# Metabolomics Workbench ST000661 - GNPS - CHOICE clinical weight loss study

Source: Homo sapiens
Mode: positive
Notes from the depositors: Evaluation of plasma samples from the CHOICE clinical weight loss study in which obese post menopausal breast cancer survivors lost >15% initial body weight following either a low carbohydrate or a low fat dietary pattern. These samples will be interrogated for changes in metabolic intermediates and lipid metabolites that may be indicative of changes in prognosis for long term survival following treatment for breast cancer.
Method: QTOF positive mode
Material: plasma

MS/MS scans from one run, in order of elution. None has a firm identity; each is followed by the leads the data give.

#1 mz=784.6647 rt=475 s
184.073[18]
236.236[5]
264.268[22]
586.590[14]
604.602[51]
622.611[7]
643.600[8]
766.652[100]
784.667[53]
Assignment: The ion is C46H90NO8+. Likely class: Sphingolipids.
Assigned peaks: m/z 784.667 C46H90NO8+ precursor; m/z 604.602 C40H78NO2+; m/z 586.590 C40H76NO+; m/z 264.268 C18H34N+; m/z 184.073 C9H12O4+•

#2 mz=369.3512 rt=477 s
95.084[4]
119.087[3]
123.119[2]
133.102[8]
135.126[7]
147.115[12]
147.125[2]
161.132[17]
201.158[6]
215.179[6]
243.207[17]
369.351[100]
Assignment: The ion is C27H45+.

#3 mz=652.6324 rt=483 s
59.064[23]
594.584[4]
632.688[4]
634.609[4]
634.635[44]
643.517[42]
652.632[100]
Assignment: Reads as inorganic or metal-containing ion. This scan alone may not settle the call.
